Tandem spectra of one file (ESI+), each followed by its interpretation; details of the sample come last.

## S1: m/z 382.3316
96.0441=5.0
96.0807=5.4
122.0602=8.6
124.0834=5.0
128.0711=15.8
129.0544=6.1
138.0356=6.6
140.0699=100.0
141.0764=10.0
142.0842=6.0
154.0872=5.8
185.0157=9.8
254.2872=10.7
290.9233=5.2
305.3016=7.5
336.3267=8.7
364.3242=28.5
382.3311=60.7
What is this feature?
Best ion formula, uncertain: C23H44NO3+. Confidence 0.79. It comes off at 520 s.
Peaks:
- m/z 96.0441 C5H6NO+
- m/z 96.0807 C6H10N+
- m/z 122.0602 C7H8NO+
- m/z 128.0711 C6H10NO2+
- m/z 129.0544 C6H9O3+
- m/z 140.0699 C7H10NO2+
- m/z 154.0872 C8H12NO2+
- m/z 336.3267 C22H42NO+ (loss of CH2O2)
- m/z 382.3311 C23H44NO3+ precursor

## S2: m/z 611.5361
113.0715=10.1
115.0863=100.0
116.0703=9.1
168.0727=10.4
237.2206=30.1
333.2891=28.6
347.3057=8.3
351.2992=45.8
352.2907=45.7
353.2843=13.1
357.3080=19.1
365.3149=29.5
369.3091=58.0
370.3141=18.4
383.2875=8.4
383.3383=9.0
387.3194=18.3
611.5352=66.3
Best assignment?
Ion formula C36H71N2O5+; adduct and structure open. A better scan would help confirm this. It comes off at 525 s.

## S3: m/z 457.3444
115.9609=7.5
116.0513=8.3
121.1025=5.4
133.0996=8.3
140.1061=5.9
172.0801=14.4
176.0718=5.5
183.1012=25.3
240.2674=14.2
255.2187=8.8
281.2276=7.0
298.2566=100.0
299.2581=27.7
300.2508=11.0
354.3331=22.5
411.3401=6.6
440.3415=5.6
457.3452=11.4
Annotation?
Ion C25H49N2O3S+, likely [M+H]+ of C25H48N2O3S; structure open. Likely class: Carboxylic acids and derivatives. A better scan would help confirm this. Confidence 0.90. It comes off at 525 s.
Peaks:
- m/z 140.1061 C8H14NO+
- m/z 172.0801 C8H14NOS+
- m/z 183.1012 C10H15O3+
- m/z 298.2566 C18H36NS+ (loss of C7H13NO3)
- m/z 411.3401 C24H47N2OS+ (loss of CH2O2)
- m/z 457.3452 C25H49N2O3S+ precursor

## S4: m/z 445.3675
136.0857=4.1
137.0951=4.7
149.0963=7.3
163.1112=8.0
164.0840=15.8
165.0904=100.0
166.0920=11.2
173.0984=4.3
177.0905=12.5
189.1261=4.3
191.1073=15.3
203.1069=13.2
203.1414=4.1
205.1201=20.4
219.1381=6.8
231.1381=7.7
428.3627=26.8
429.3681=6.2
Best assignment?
Ion C29H49O3+, likely [M+H]+ of C29H48O3; structure open. Likely class: Prenol lipids. Confidence 0.85. It comes off at 526 s.
Possible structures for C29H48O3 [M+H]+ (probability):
- Cc1c(C)c2c(c(C)c1O)CC(=O)C(C)(CCCC(C)CCCC(C)CCCC(C)C)O2 17%
- Cc1c(C)c2c(c(C)c1O)CCC(C)(CCCC(C)CCCC(C)CCCC1(C)CO1)O2 (in silico) 6%
- something else 77%
Peaks:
- m/z 149.0963 C10H13O+
- m/z 163.1112 C11H15O+
- m/z 164.0840 C10H12O2+•
- m/z 165.0904 C10H13O2+
- m/z 177.0905 C11H13O2+
- m/z 191.1073 C12H15O2+
- m/z 203.1069 C13H15O2+
- m/z 219.1381 C14H19O2+
- m/z 231.1381 C15H19O2+

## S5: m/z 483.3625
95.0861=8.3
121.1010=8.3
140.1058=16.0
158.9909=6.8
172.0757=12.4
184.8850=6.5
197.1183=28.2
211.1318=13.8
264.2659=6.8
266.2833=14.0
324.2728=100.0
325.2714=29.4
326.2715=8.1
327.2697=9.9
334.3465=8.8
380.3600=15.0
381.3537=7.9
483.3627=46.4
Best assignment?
Ion C27H51N2O3S+, likely [M+H]+ of C27H50N2O3S; structure open. Likely class: Carboxylic acids and derivatives. A better scan would help confirm this. Confidence 0.81. It comes off at 529 s.
Peaks:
- m/z 95.0861 C7H11+
- m/z 121.1010 C9H13+
- m/z 172.0757 C11H10NO+
- m/z 197.1183 C11H17O3+
- m/z 266.2833 C18H36N+
- m/z 324.2728 C20H38NS+ (loss of C7H13NO3)
- m/z 334.3465 C23H44N+ (loss of C4H7NO3S)
- m/z 381.3537 C25H49S+ (loss of C2H2N2O3)
- m/z 483.3627 C27H51N2O3S+ precursor

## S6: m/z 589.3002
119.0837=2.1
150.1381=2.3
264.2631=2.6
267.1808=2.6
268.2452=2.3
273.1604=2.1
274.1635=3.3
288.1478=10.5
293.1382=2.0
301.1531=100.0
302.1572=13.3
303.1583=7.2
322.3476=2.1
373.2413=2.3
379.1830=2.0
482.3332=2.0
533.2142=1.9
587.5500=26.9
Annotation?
Best ion formula, uncertain: C33H41N4O6+. Confidence 0.64. It comes off at 536 s.
Possible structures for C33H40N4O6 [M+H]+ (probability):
- CC=C1C(=Cc2[nH]c(Cc3[nH]c(C=C4NC(=O)C(CC)=C4C)c(C)c3CCC(=O)O)c(CCC(=O)O)c2C)NC(=O)C1C 30%
- CCC1=C(C)C(=O)N=C1Cc1[nH]c(Cc2[nH]c(CC3=NC(=O)C(C)=C3CC)c(C)c2CCC(=O)O)c(CCC(=O)O)c1C 9%
- CCC1=C(C)C(=Cc2[nH]c(Cc3[nH]c(C=C4NC(=O)C(CC)=C4C)c(C)c3CCC(=O)O)c(CCC(=O)O)c2C)NC1=O 8%
- CCC1=C(C)C(=O)NC1=Cc1[nH]c(Cc2[nH]c(CC3=NC(=O)C(C)=C3CC)c(CCC(=O)O)c2C)c(C)c1CCC(=O)O 4%
- something else 49%
Peaks:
- m/z 288.1478 C16H20N2O3+•
- m/z 301.1531 C14H23NO6+•

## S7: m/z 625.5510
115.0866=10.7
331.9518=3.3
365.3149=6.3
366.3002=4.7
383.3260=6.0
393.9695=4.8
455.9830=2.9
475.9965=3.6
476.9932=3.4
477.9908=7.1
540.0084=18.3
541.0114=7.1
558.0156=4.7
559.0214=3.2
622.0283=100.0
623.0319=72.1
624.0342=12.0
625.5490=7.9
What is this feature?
Ion formula C37H73N2O5+; adduct and structure open. Much of the strong signal is not assigned to this ion. It comes off at 538 s.

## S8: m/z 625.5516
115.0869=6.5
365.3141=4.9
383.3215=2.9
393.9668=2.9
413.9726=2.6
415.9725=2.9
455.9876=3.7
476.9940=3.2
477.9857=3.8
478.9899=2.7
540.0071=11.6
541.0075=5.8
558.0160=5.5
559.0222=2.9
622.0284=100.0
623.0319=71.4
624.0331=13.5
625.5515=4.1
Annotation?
Ion formula C37H73N2O5+; adduct and structure open. Much of the strong signal is not assigned to this ion. It comes off at 540 s.

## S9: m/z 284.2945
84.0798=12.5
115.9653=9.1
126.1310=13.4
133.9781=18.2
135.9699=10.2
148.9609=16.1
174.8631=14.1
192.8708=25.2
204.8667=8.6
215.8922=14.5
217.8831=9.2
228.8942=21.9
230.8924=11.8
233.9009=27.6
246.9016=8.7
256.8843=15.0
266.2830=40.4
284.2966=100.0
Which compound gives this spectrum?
Ion formula C18H38NO+; adduct and structure open. Much of the strong signal is not assigned to this ion. It comes off at 545 s.

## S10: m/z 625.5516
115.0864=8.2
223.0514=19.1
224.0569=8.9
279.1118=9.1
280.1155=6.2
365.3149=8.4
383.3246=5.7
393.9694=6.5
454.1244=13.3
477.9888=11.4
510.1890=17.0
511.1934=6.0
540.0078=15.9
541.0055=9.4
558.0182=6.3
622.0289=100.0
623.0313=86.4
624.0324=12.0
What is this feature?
Best ion formula, uncertain: C37H73N2O5+. A better scan would help confirm this. Much of the strong signal is not assigned to this ion. It comes off at 545 s.

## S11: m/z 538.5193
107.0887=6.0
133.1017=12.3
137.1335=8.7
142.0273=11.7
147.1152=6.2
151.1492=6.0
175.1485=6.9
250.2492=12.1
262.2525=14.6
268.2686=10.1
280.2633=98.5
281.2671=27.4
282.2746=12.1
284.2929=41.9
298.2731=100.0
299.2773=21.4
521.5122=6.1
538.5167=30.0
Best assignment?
Ion formula C34H68NO3+; adduct and structure open. A better scan would help confirm this. Confidence 0.92. It comes off at 549 s.
Peaks:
- m/z 133.1017 C10H13+
- m/z 137.1335 C10H17+
- m/z 151.1492 C11H19+
- m/z 175.1485 C13H19+
- m/z 262.2525 C18H32N+
- m/z 280.2633 C18H34NO+
- m/z 298.2731 C18H36NO2+
- m/z 538.5167 C34H68NO3+ precursor

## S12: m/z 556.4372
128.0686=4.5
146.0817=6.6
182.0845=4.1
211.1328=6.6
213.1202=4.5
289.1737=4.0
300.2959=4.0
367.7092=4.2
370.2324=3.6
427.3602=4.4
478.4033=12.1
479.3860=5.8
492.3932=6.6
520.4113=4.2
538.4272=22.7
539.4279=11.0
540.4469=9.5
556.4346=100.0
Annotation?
Best ion formula, uncertain: C35H58NO4+. A better scan would help confirm this. It comes off at 554 s.

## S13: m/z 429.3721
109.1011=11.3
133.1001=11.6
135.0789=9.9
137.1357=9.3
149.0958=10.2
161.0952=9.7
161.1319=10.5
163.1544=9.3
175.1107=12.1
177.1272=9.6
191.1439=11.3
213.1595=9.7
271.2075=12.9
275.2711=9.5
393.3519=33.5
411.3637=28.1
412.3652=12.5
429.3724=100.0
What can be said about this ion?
Ion formula C29H49O2+; adduct and structure open. It comes off at 557 s.

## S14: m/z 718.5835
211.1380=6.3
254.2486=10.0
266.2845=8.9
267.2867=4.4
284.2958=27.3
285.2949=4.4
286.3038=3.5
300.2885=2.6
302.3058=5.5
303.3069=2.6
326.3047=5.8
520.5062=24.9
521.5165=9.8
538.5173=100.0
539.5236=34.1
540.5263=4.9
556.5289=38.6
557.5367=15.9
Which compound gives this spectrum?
Ion formula C40H80NO9+; adduct and structure open. It comes off at 559 s.

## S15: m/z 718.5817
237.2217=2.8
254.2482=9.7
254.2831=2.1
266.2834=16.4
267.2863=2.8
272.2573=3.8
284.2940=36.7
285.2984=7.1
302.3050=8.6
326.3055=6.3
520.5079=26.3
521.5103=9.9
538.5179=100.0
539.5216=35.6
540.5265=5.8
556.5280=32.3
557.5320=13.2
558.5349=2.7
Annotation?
Probably HexCer 34:0;O3, C40H79NO9, as [M+H]+. Confidence 0.76. It comes off at 562 s.
Peaks:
- m/z 254.2482 C16H32NO+
- m/z 266.2834 C18H36N+
- m/z 284.2940 C18H38NO+
- m/z 302.3050 C18H40NO2+
- m/z 326.3055 C20H40NO2+
- m/z 520.5079 C34H66NO2+ (loss of C6H14O7)
- m/z 538.5179 C34H68NO3+ (loss of C6H12O6)
- m/z 556.5280 C34H70NO4+ (loss of C6H10O5)

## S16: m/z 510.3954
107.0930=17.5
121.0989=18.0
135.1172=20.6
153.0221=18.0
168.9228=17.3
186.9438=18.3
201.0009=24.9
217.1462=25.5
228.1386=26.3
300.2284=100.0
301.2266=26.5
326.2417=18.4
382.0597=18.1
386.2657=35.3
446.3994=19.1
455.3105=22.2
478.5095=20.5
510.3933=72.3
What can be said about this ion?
By mass alone: 135.1172 C10H15+. It comes off at 566 s.

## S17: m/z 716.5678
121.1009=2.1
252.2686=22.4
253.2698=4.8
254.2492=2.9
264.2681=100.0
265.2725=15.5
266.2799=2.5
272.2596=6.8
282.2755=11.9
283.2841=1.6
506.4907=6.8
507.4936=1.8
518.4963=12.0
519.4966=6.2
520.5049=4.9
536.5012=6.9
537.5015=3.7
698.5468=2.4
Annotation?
Probably HexCer 34:1;O3, C40H77NO9, as [M+H]+. A better scan would help confirm this. Confidence 0.71. It comes off at 571 s.
Peaks:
- m/z 252.2686 C17H34N+
- m/z 264.2681 C18H34N+
- m/z 272.2596 C16H34NO2+

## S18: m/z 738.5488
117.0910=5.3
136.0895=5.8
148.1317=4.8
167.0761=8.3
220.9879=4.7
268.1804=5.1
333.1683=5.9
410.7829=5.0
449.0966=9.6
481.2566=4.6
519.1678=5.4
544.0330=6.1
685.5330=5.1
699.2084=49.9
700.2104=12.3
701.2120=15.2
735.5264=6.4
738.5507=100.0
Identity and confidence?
Ion formula C40H77NNaO9+; adduct and structure open. This ion alone may not settle the call. It comes off at 572 s.

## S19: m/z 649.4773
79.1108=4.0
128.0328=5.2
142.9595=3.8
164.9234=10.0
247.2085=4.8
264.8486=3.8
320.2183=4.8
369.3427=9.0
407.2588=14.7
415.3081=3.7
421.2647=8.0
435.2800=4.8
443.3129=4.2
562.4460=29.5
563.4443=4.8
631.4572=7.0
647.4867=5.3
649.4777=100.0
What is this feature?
Ion formula C35H66N2NaO7+; adduct and structure open. A better scan would help confirm this. It comes off at 574 s.

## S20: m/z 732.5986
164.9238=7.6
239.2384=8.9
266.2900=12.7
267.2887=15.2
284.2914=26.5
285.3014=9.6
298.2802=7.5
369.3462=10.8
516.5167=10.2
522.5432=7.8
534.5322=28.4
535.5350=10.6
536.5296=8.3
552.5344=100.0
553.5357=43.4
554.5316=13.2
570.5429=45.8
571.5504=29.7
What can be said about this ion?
Ion C41H82NO9+, likely [M+H]+ of C41H81NO9; structure open. It comes off at 575 s.

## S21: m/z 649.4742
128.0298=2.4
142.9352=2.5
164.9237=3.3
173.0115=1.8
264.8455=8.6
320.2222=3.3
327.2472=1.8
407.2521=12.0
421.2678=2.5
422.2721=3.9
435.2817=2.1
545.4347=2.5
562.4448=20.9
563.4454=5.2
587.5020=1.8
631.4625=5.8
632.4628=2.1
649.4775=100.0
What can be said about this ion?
Ion C35H66N2NaO7+, likely [M+Na]+ of C35H66N2O7; structure open. Likely class: Carboxylic acids and derivatives. A better scan would help confirm this. Confidence 0.92. It comes off at 576 s.
Possible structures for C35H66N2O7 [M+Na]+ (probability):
- CCCCCCCCCCCCCCC(=O)OC(CCCCCCC)CCCCCCC(=O)NCC(=O)NC(CO)C(=O)O 8%
- CC(C)CCCCCCCCCCCC(=O)OC(CCCCCCCCCC(C)C)CC(=O)NCC(=O)NC(CO)C(=O)O (in silico) 6%
- NAGlySer 14:0/16:0, CCCCCCCCCCCCCC(=O)OC(CCCCCCCC)CCCCCCC(=O)NCC(=O)NC(CO)C(=O)O 6%
- CC(C)CCCCCCCCCCC(=O)OC(CCCCCCCCCCC(C)C)CC(=O)NCC(=O)NC(CO)C(=O)O (in silico) 4%
- something else 76%
Peaks:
- m/z 320.2222 C19H30NO3+
- m/z 407.2521 C20H36N2NaO5+
- m/z 421.2678 C21H38N2NaO5+
- m/z 435.2817 C22H40N2NaO5+
- m/z 649.4775 C35H66N2NaO7+ precursor

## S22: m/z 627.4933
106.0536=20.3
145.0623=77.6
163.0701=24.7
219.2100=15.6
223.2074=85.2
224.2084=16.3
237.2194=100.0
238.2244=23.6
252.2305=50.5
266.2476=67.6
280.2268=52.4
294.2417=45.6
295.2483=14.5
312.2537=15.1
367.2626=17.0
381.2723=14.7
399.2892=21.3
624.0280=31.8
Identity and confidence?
Ion formula C35H67N2O7+; adduct and structure open. A better scan would help confirm this. It comes off at 576 s.

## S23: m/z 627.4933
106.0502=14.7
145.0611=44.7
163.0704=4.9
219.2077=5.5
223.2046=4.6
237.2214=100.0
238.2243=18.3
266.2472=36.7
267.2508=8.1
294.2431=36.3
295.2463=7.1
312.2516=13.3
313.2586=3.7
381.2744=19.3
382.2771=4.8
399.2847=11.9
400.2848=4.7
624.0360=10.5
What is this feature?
Ion C35H67N2O7+, likely [M+H]+ of C35H66N2O7; structure open. Likely class: Carboxylic acids and derivatives. Confidence 0.98. It comes off at 580 s.
Possible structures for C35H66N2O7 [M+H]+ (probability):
- NAGlySer 14:0/16:0, CCCCCCCCCCCCCC(=O)OC(CCCCCCCC)CCCCCCC(=O)NCC(=O)NC(CO)C(=O)O 10%
- CC(C)CCCCCCCCCCC(=O)OC(CCCCCCCCCCC(C)C)CC(=O)NCC(=O)NC(CO)C(=O)O (in silico) 5%
- CCCCCCCCCCCCCCC(=O)OC(CCCCCCC)CCCCCCC(=O)NCC(=O)NC(CO)C(=O)O 4%
- CCCCCCCCCCCCCC(=O)OC(CCCCCCCCCCCCC)CC(=O)NCC(=O)NC(CO)C(=O)O (in silico) 4%
- something else 77%
Peaks:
- m/z 106.0502 C3H8NO3+
- m/z 145.0611 C5H9N2O3+
- m/z 219.2077 C11H27N2O2+
- m/z 237.2214 C16H29O+
- m/z 266.2472 C17H32NO+
- m/z 294.2431 C18H32NO2+
- m/z 381.2744 C21H37N2O4+
- m/z 399.2847 C21H39N2O5+

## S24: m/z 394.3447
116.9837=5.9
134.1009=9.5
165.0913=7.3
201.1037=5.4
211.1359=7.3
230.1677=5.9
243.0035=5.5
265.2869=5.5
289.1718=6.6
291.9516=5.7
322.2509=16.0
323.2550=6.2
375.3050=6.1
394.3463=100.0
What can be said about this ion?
Ion formula C28H44N+; adduct and structure open. A better scan would help confirm this. It comes off at 584 s.

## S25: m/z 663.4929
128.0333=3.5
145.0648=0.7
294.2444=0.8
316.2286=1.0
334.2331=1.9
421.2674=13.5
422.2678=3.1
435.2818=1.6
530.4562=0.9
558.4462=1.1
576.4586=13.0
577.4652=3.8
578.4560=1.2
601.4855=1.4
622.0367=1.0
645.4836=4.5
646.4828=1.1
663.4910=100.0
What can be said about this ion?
[M+Na]+ of C36H68N2O7; a weak lead is Topostin D (D640), CCCCCCCCCCCCCC(CC(=O)NCC(=O)NC(CO)C(=O)O)OC(=O)CCCCCCCCCCCC(C)C or something close to it. Likely class: Carboxylic acids and derivatives. Confidence 0.52. It comes off at 585 s.
Possible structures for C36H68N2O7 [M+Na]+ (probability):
- CC(C)CCCCCCCCCCCC(=O)OC(CCCCCCCCCCC(C)C)CC(=O)NCC(=O)NC(CO)C(=O)O 30%
- Topostin D (D640), CCCCCCCCCCCCCC(CC(=O)NCC(=O)NC(CO)C(=O)O)OC(=O)CCCCCCCCCCCC(C)C 11%
- NAGlySer 15:0/16:0, CCCCCCCCCCCCCCC(=O)OC(CCCCCCCC)CCCCCCC(=O)NCC(=O)NC(CO)C(=O)O 4%
- CC(C)CCCCCCCCCCCC(CC(=O)NCC(=O)NC(CO)C(=O)O)OC(=O)CCCCCCCCCCC(C)C (in silico) 3%
- something else 52%
Peaks:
- m/z 128.0333 C5H6NO3+
- m/z 145.0648 C10H9O+
- m/z 421.2674 C21H38N2NaO5+
- m/z 435.2818 C22H40N2NaO5+
- m/z 576.4586 C33H63NNaO5+ (loss of C3H5NO2)
- m/z 645.4836 C36H66N2NaO6+ (loss of H2O)
- m/z 663.4910 C36H68N2NaO7+ precursor

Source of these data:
Organism: Mus musculus
Instrument: impact
Method: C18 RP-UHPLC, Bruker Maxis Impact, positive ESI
Extract: methanol-water (1:1)
Health: healthy
Material: caecum tissue
Data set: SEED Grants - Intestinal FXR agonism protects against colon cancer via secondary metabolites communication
Tags: SEED Grants, Mouse, GNPS, Metabolomics
Accession: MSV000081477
